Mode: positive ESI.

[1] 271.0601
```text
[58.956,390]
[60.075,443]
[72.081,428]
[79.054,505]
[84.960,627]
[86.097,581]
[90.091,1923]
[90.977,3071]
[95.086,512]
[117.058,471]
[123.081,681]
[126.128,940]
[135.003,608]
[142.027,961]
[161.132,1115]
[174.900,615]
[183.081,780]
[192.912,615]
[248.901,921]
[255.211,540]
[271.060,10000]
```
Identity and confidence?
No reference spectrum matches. Formula: undetermined. By mass alone: 90.091 C4H12NO+, 86.097 C5H12N+, 72.081 C4H10N+. Often a marker: 86.097 (leucine or isoleucine immonium); isomers are possible. Retention 3.2 min.

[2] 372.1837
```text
[65.938,452]
[72.881,415]
[73.029,533] [C3H5O2+]
[82.107,371]
[83.933,417]
[84.081,529] [C5H10N+]
[86.096,2410] [C5H12N+]
[90.977,1810]
[91.892,490]
[94.082,418]
[135.117,519] [C10H15+]
[141.131,508]
[146.118,1011] [C7H16NO2+]
[170.060,1359] [C11H8NO+]
[201.116,556]
[201.123,2847]
[211.869,464]
[223.257,420]
[233.153,10000] [C15H21O2+ (loss of C3H9NO3S)]
[234.157,1687]
[235.909,427]
[236.907,632]
[317.127,493]
[349.777,570]
```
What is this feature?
Ion formula probably C18H30NO5S+. Retention 3.0 min.

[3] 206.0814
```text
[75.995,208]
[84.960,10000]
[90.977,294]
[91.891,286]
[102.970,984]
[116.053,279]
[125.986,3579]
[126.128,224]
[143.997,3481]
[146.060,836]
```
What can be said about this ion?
Likely calcium adduct ion: CaC5H16N3O3+. Retention 3.1 min.

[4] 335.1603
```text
[50.985,394]
[67.020,382]
[68.935,400]
[69.883,457]
[74.983,424]
[80.948,478]
[90.977,1163]
[122.153,441]
[137.097,480] [C9H13O+ (loss of C8H10N2O4)]
[177.871,482]
[194.081,573] [C10H12NO3+ (loss of C7H11NO2)]
[243.112,2202] [C14H15N2O2+ (loss of C3H8O3)]
[257.128,5132] [C15H17N2O2+ (loss of C2H6O3)]
[258.132,961]
[283.702,506]
[285.123,10000] [C16H17N2O3+ (loss of CH6O2)]
[286.127,1664]
[303.134,4236] [C16H19N2O4+ (loss of CH4O)]
[304.137,867]
[324.883,469]
[326.270,475]
```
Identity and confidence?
Likely formula C17H22N2O5 ([M+H]+, ion C17H23N2O5+). A better scan would help confirm this. Retention 3.3 min.

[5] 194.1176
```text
[51.940,698]
[58.066,1432] [C3H8N+ (loss of C8H8O2)]
[73.029,1087] [C3H5O2+ (loss of C8H11N)]
[79.055,576] [C6H7+ (loss of C5H9NO2)]
[86.096,569] [C5H12N+ (loss of C6H4O2)]
[89.060,8804]
[93.070,669] [C7H9+ (loss of C4H7NO2)]
[107.049,729] [C7H7O+ (loss of C4H9NO)]
[107.086,823] [C8H11+ (loss of C3H5NO2)]
[107.960,675]
[109.959,2375]
[111.946,548]
[112.006,546]
[113.940,726]
[113.964,1552]
[125.964,1239]
[126.972,985]
[130.017,3132]
[131.951,2369]
[133.086,1692]
[134.097,5498] [C9H12N+ (loss of C2H4O2)]
[135.044,5122] [C8H7O2+ (loss of C3H9N)]
[135.100,1931]
[135.117,4836] [C10H15+ (loss of CHNO2)]
[142.978,820]
[144.982,551]
[149.060,1143] [C9H9O2+ (loss of C2H7N)]
[149.961,1617]
[150.091,543] [C9H12NO+ (loss of C2H4O)]
[153.948,857]
[154.123,633]
[154.967,876]
[170.973,837]
[172.978,1440]
[173.150,567]
[194.118,10000] [precursor]
```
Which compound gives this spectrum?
Ion formula probably C11H16NO2+. Another ion of the same compound would help confirm this. Retention 3.1 min.

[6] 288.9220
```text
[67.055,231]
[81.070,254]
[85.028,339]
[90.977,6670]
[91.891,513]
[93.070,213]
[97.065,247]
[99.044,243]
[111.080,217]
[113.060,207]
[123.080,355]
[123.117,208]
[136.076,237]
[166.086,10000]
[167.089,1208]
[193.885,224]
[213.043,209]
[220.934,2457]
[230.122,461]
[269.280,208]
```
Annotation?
Reads as inorganic or metal-containing ion. A better scan would help confirm this. Retention 3.4 min.

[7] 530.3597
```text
[59.055,515]
[91.891,584]
[95.060,619] [C5H7N2+]
[110.071,7686] [C5H8N3+]
[156.077,10000] [C6H10N3O2+]
[167.872,518]
[208.092,530] [C6H14N3O5+]
[265.295,764]
[405.403,630]
[446.326,587] [C27H44NO4+ (loss of C3H4N2O)]
[460.469,591]
[512.349,754] [C30H46N3O4+ (loss of H2O)]
[530.359,1802] [precursor]
```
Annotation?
Likely His-CDCA, CC(CCC(=O)NC(Cc1cnc[nH]1)C(=O)O)C1CCC2C3C(O)CC4CC(O)CCC4(C)C3CCC12C or a close isomer (C30H47N3O5, [M+H]+). Likely class: Steroids and steroid derivatives. Retention 3.8 min.

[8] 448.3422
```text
[55.929,321]
[57.011,359]
[60.989,478]
[62.025,325]
[65.988,436]
[81.070,436] [C6H9+]
[91.891,634]
[128.071,1372] [C6H10NO2+]
[180.102,777] [C10H14NO2+]
[282.692,495]
[293.211,527] [C18H29O3+ (loss of C9H17NO)]
[315.308,420]
[351.048,490]
[430.331,10000] [C27H44NO3+ (loss of H2O)]
[431.334,2529]
[432.338,661]
```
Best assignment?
The ion is C27H46NO4+. A better scan would help confirm this. Retention 3.5 min.

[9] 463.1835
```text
[60.025,484]
[72.081,1492] [C4H10N+]
[120.081,1058] [C8H10N+]
[141.820,569]
[146.075,569]
[146.118,838] [C7H16NO2+]
[179.848,548]
[191.118,1097] [C11H15N2O+]
[219.112,1284] [C12H15N2O2+]
[231.107,529]
[331.686,571]
[461.099,608]
[463.184,10000] [precursor]
```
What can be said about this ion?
[M+Na]+ of C24H28N2O6, probably Diferuloyl putrescine, COc1cc(C=CC(=O)NCCCCNC(=O)C=Cc2ccc(O)c(OC)c2)ccc1O. Likely class: Cinnamic acids and derivatives. Another ion of the same compound would help confirm this. Retention 3.4 min.

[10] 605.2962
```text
[91.891,349]
[124.076,1046] [C7H10NO+]
[154.073,216]
[180.102,10000] [C10H14NO2+]
[181.105,881]
[215.109,205]
[221.002,225]
[255.112,288]
[283.108,246]
[285.123,1348] [C16H17N2O3+]
[286.128,217]
[287.139,320]
[295.289,243]
[301.118,847] [C16H17N2O4+]
[301.155,526] [C17H21N2O3+]
[303.134,625] [C16H19N2O4+]
[303.170,3123] [C17H23N2O3+]
[304.174,360]
[313.187,202]
[404.480,247]
[457.072,218]
[480.213,631] [C26H30N3O6+ (loss of C7H11NO)]
```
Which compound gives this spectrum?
Likely formula C33H40N4O7 ([M+H]+, ion C33H41N4O7+). Likely class: Tetrapyrroles and derivatives. Retention 3.8 min.

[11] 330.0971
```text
[84.081,423] [C5H10N+]
[85.028,1837] [C4H5O2+]
[90.977,610]
[145.028,3613] [C9H5O2+ (loss of C8H11NO4)]
[145.050,469] [C6H9O4+ (loss of C11H7NO2)]
[147.044,1598] [C9H7O2+ (loss of C8H9NO4)]
[166.050,1137] [C8H8NO3+ (loss of C9H8O3)]
[169.065,792] [C12H9O+ (loss of C5H7NO5)]
[177.055,10000] [C10H9O3+ (loss of C7H7NO3)]
[178.058,1001]
[181.790,374]
[197.994,371]
[229.086,1055] [C14H13O3+ (loss of C3H3NO3)]
[237.288,396]
[253.097,568]
[271.108,366]
[279.053,355]
[295.108,599]
[295.826,371]
[311.103,462]
[313.048,363]
[313.117,535]
[317.926,334]
```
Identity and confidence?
Likely formula C17H15NO6 ([M+H]+, ion C17H16NO6+). Likely class: Cinnamic acids and derivatives. Retention 3.5 min.
Possible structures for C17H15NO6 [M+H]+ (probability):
N-Feruloyl-5-hydroxyanthranilic acid, COc1cc(C=CC(=O)Nc2ccc(O)cc2C(=O)O)ccc1O (32%)
something else (68%)

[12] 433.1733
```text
[52.927,172]
[86.096,322] [C5H12N+]
[88.039,205] [C3H6NO2+]
[89.060,215]
[90.977,498]
[91.890,261]
[107.035,220]
[153.189,226]
[158.932,226]
[164.070,380] [C9H10NO2+]
[193.880,268]
[220.935,562]
[270.112,1190] [C16H16NO3+ (loss of C7H10NNaO2)]
[376.154,3398] [C23H22NO4+ (loss of H4NNaO)]
[433.173,10000] [precursor]
```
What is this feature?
Ion formula probably C23H26N2NaO5+. Retention 3.4 min.

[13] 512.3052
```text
[63.005,429]
[84.081,1294] [C5H10N+]
[86.097,541] [C5H12N+]
[86.895,481]
[89.060,1234]
[91.890,572]
[91.892,1016]
[100.918,513]
[112.076,7856] [C6H10NO+]
[161.132,763] [C12H17+]
[255.211,803] [C19H27+]
[268.016,443]
[273.221,696] [C19H29O+]
[299.774,540]
[369.706,508]
[396.326,5806]
[397.330,2117]
[414.337,4453] [C27H44NO2+ (loss of H2O4S)]
[415.340,1289]
[456.101,636]
[494.293,10000] [C27H44NO5S+ (loss of H2O)]
[495.296,3691]
```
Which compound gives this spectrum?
Likely formula C27H45NO6S ([M+H]+, ion C27H46NO6S+). Retention 3.3 min.
Possible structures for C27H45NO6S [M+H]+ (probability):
CC1CNC2C(C)C3C(CC4C5CCC6CC(OS(=O)(=O)O)CCC6(C)C5CCC43C)OC2(O)C1 (in silico) (15%)
something else (85%)

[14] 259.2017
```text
[66.053,569]
[76.977,583]
[86.096,10000] [C5H12N+ (loss of C8H15NO3)]
[86.867,592]
[91.892,1087]
[95.085,1010] [C7H11+ (loss of C6H16N2O3)]
[123.081,1490] [C8H11O+ (loss of C5H16N2O2)]
[146.117,3611] [C7H16NO2+ (loss of C6H11NO)]
[149.096,566] [C10H13O+ (loss of C3H14N2O2)]
[165.091,1069]
[174.227,645]
[183.102,1219]
[194.779,518]
[202.839,547]
[218.990,698]
[219.899,665]
[223.181,586] [C13H23N2O+ (loss of 2 H2O)]
[237.907,758]
[241.777,565]
```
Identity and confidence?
Likely formula C13H26N2O3 ([M+H]+, ion C13H27N2O3+). Likely class: Carboxylic acids and derivatives. A better scan would help confirm this. Retention 2.9 min.

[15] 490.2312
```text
[52.898,218]
[54.995,255]
[61.931,230]
[62.946,226]
[70.065,1176] [C4H8N+]
[72.081,421] [C4H10N+]
[84.081,428] [C5H10N+]
[86.096,1214] [C5H12N+]
[91.892,452]
[95.067,328]
[119.042,266]
[129.102,332] [C6H13N2O+]
[159.092,1665] [C10H11N2+]
[186.195,281]
[201.124,504] [C9H17N2O3+]
[229.155,1609] [C11H21N2O3+]
[245.092,1394] [C13H13N2O3+]
[245.103,306] [C12H16NNaO3+•]
[262.119,837] [C13H16N3O3+]
[263.122,333]
[314.184,403] [C16H25N3NaO2+ (loss of C10H8O3)]
[375.299,338]
[490.231,10000] [precursor]
```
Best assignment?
[M+Na]+ of C26H33N3O5; a weak lead is COc1cc(C=CC(=O)NCCCNCCCCNC(=O)C=Cc2ccc(O)cc2)ccc1O or something close to it. Another ion of the same compound would help confirm this. Retention 2.8 min.

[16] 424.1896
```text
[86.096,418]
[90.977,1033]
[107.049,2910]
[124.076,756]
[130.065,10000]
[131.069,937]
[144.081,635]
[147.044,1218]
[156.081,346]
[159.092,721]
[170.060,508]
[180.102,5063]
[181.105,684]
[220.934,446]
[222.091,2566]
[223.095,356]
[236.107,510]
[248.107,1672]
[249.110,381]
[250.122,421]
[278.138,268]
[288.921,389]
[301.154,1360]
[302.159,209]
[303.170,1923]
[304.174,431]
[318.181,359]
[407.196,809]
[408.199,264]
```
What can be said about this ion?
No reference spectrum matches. Candidate ion formulas, none certain: C20H30N3O5S+ 0.54; C22H27N5O2P+ 0.26. Top candidate: [M+H]+ of C20H29N3O5S. If C20H30N3O5S+: assigned ions: 303.170 C17H23N2O3+, 301.154 C17H21N2O3+, 236.107 C8H18N3O3S+, 180.102 C10H14NO2+, 159.092 C10H11N2+, 147.044 C9H7O2+, 144.081 C10H10N+, 130.065 C9H8N+, 124.076 C7H10NO+, 107.049 C7H7O+, 86.096 C5H12N+. Retention 3.0 min.

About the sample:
Species: Homo sapiens
Mass spectrometer: Q Exactive
Preparation in this study: Stool extracts analysed by LC-MS/MS on a Q Exactive with data-dependent acquisition.
Study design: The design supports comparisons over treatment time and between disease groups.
Material: feces
Clinical group: Crohn's disease
Time: week 2
Study: Untargeted Metabolomics Samples UCSD
